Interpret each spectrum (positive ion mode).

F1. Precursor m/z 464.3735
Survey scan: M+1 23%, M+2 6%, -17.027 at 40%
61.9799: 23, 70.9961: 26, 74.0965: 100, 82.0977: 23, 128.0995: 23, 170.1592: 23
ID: Ion formula probably C28H50NO4+. This scan alone may not settle the call. Much of the strong signal is not assigned to this ion. Observed at 1389 s. CE 21.

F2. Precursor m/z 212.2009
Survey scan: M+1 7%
69.9254: 3, 86.0965: 4 [C5H12N+], 94.0659: 4 [C6H8N+], 122.0071: 3, 125.8798: 3, 140.1436: 19 [C9H18N+], 152.1434: 4 [C10H18N+], 154.1593: 3 [C10H20N+], 172.2096: 3, 203.0855: 20, 212.2010: 100 [C13H26NO+ precursor]
ID: Ion formula C13H26NO+; adduct and structure open. This scan alone may not settle the call. Estimated probability 0.97. Observed at 1389 s. CE 21.

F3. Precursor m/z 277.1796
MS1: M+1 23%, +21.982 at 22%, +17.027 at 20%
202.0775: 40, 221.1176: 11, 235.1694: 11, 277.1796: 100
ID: Ion formula probably C17H25O3+. This scan alone may not settle the call. Observed at 1389 s. CE 21.

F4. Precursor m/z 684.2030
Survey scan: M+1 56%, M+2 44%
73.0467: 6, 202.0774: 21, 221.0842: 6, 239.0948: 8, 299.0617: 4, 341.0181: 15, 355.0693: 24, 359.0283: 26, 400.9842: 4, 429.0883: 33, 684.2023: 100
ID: Reads as siloxane background ion. Estimated probability 0.95. Observed at 1391 s. CE 21.

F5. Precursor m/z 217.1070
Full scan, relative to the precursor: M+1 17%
102.0164: 7, 111.0443: 14 [C6H7O2+], 152.1193: 7, 155.0704: 21 [C8H11O3+], 173.0807: 20 [C8H13O4+], 202.0775: 41, 217.1059: 100 [C10H17O5+ precursor]
ID: Ion formula probably C10H17O5+. This spectrum alone may not be enough to confirm it. Estimated probability 0.80. Observed at 1391 s. CE 21.
Structure candidates, most likely first: bis(2-hydroxyethyl) hexanedioate, O=C(CCCCC(=O)OCCO)OCCO as [M+H-H2O]+: 10%; Lactone G (AA-DEG), O=C1CCCCC(=O)OCCOCCO1 as [M+H]+: 10%; 6-[2-(2-hydroxyethoxy)ethoxy]-6-oxohexanoic acid, O=C(O)CCCCC(=O)OCCOCCO as [M+H-H2O]+: 7%; something else: 73%

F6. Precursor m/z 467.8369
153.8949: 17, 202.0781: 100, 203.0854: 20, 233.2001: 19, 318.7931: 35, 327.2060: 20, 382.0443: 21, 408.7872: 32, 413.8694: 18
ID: Reads as inorganic or metal-containing ion. This scan alone may not settle the call. Estimated probability 0.78. Observed at 1392 s. CE 21.

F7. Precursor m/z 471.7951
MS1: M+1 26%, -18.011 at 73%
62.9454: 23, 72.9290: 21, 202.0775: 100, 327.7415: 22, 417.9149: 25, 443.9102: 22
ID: Reads as inorganic or metal-containing ion. Estimated probability 0.65. Observed at 1392 s. CE 21.

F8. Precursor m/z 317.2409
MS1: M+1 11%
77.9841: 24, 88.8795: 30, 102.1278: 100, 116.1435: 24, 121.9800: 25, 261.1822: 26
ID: Unknown. Observed at 1392 s. CE 21.

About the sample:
Sample origin: Homo sapiens; human cytomegalovirus
MS platform: Thermo Orbitrap Exploris 240
Sample metadata: treatment: HCMV infection with vehicle (water); strain: primary human foreskin fibroblasts (HFF); time: 72 hours post infection; method: positive mode, reversed phase C18; material: cultured primary fibroblast cells; sample source: Primary human fibroblast cells (HFF)
Title: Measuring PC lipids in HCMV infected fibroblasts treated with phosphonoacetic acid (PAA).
